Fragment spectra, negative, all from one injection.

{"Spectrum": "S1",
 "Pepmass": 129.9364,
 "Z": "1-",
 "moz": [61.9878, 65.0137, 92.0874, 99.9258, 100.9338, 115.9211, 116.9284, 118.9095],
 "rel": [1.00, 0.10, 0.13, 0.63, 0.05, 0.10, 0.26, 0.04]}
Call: Reads as inorganic or metal-containing ion. Estimated probability 0.80. RT 912 s. CE 40.

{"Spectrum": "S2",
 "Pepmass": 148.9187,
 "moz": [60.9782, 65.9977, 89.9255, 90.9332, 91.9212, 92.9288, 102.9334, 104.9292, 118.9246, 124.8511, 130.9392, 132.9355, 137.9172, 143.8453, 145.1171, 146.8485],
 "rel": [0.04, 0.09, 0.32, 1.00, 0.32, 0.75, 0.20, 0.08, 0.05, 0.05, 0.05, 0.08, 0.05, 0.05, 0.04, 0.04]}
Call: Reads as inorganic or metal-containing ion. Estimated probability 0.80. RT 912 s. CE 40.

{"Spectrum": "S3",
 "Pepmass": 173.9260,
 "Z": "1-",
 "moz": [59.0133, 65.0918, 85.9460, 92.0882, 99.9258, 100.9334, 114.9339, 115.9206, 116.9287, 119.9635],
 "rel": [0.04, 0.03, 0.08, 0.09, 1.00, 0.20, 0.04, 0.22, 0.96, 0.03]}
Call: Reads as inorganic or metal-containing ion. Estimated probability 0.80. RT 917 s. CE 40.

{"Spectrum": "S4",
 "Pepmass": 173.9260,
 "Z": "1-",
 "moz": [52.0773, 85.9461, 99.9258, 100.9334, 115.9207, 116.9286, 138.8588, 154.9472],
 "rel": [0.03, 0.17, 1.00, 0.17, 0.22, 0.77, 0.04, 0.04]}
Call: Reads as inorganic or metal-containing ion. Estimated probability 0.80. RT 906 s. CE 40.

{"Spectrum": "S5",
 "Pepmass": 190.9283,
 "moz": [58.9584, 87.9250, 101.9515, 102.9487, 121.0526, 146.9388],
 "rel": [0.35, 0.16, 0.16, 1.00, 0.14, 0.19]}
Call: Reads as inorganic or metal-containing ion. Estimated probability 0.80. RT 916 s. CE 40.

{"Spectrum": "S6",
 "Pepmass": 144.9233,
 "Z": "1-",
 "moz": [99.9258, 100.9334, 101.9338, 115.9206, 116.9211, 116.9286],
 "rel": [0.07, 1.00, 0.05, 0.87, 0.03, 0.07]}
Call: Reads as inorganic or metal-containing ion. Estimated probability 0.80. RT 916 s. CE 40.

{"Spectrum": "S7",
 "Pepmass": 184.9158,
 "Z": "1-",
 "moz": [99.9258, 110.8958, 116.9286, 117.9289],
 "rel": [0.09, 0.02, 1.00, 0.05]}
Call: Reads as inorganic or metal-containing ion. Estimated probability 0.80. RT 911 s. CE 40.

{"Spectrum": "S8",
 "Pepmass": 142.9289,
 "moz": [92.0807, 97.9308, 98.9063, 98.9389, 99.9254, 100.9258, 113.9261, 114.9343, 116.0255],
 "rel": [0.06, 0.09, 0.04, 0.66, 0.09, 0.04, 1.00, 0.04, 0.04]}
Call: Reads as inorganic or metal-containing ion. Estimated probability 0.80. RT 916 s. CE 40.

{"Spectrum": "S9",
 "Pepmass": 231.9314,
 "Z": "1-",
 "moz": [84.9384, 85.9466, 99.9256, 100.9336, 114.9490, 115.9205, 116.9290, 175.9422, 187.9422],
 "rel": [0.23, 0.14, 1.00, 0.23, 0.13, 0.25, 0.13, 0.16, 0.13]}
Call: Reads as inorganic or metal-containing ion. Estimated probability 0.80. RT 909 s. CE 40.

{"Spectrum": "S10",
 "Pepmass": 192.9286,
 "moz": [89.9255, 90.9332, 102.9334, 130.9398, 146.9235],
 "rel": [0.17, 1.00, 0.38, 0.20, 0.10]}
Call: Reads as inorganic or metal-containing ion. Estimated probability 0.80. RT 909 s. CE 40.

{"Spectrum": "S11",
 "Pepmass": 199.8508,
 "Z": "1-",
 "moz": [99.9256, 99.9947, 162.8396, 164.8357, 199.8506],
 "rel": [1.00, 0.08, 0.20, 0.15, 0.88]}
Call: Reads as inorganic or metal-containing ion. A better scan would help confirm this. Estimated probability 0.78. RT 905 s. CE 40.

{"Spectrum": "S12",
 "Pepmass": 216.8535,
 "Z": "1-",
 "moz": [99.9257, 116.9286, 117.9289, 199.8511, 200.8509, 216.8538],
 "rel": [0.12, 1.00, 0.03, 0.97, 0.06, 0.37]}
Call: Reads as inorganic or metal-containing ion. Estimated probability 0.80. RT 908 s. CE 40.

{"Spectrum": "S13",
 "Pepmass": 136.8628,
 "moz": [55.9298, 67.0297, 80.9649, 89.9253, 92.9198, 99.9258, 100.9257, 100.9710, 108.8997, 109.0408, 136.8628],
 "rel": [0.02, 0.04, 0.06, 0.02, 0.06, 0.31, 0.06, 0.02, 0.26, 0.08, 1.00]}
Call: Reads as inorganic or metal-containing ion. Estimated probability 0.80. The spectrum may be mixed. RT 913 s. CE 40.

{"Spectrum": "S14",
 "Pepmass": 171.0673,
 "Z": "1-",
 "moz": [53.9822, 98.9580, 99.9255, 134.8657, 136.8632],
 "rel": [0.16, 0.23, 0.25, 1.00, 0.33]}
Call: Reads as inorganic or metal-containing ion. A better scan would help confirm this. Estimated probability 0.78. RT 918 s. CE 40.

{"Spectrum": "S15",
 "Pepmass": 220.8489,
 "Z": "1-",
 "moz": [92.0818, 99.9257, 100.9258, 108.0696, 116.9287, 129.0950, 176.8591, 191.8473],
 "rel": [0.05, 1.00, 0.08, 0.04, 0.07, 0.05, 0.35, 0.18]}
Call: Reads as inorganic or metal-containing ion. Estimated probability 0.80. RT 914 s. CE 40.

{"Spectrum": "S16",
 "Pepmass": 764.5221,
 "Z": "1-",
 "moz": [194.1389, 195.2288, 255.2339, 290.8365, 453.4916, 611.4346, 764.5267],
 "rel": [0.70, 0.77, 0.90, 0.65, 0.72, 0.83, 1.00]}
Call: C43H75NO8P-; most likely C43H76NO8P as [M-H]-. No structure assigned. Class: Glycerophospholipids. A better scan would help confirm this. Estimated probability 0.82. RT 914 s. CE 40.
Fragment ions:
  255.2339 = C16H31O2-
  611.4346 = C41H57NO3-•
  764.5267 = C43H75NO8P- (precursor)

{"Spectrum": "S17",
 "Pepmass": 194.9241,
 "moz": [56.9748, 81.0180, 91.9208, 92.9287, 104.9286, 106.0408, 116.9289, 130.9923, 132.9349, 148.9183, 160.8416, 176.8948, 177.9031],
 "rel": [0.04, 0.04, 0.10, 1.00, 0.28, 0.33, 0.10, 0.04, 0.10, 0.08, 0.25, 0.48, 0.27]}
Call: Reads as inorganic or metal-containing ion. Estimated probability 0.80. RT 914 s. CE 40.

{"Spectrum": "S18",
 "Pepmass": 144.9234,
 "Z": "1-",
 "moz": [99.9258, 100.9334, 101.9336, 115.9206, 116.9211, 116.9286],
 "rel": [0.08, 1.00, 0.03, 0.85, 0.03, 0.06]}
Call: Reads as inorganic or metal-containing ion. Estimated probability 0.80. RT 906 s. CE 40.

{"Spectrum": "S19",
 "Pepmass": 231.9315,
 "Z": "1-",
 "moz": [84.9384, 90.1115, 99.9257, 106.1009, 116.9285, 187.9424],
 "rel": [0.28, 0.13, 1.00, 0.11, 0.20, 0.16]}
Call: Reads as inorganic or metal-containing ion. Estimated probability 0.80. RT 920 s. CE 40.

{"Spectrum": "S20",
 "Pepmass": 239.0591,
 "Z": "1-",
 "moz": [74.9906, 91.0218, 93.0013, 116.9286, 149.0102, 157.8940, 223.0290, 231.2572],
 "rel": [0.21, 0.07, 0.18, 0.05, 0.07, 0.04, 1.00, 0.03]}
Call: Losses from the precursor: C6H10O4 to 93.0013. Formula candidates: C8H15O6S- (score 0.82, explains 62%). If right, neutral C8H16O6S, [M-H]-. Under C8H15O6S-: fragments: 223.0290 C7H11O6S-, 149.0102 C4H5O6-, 93.0013 C2H5O2S-, 91.0218 C3H7OS-, 74.9906 C2H3OS-. RT 913 s. CE 40.

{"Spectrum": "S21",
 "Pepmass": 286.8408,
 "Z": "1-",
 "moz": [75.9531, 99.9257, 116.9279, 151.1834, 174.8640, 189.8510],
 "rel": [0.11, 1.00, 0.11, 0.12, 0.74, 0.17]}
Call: Reads as inorganic or metal-containing ion. Estimated probability 0.80. RT 905 s. CE 40.

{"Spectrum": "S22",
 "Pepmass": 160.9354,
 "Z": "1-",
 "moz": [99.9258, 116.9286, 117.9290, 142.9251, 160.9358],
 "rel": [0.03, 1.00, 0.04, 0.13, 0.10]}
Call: Reads as inorganic or metal-containing ion. Estimated probability 0.80. RT 909 s. CE 40.

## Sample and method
Organism or sample type: Canis lupus familiaris
Mass spectrometer: Thermo Q Exactive Orbitrap
Preparation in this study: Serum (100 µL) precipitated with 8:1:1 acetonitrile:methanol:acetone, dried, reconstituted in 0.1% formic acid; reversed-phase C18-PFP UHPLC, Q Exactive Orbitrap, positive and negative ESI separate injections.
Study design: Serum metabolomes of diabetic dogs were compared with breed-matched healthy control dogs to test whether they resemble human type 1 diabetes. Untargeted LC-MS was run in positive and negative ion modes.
Material: serum
Sample: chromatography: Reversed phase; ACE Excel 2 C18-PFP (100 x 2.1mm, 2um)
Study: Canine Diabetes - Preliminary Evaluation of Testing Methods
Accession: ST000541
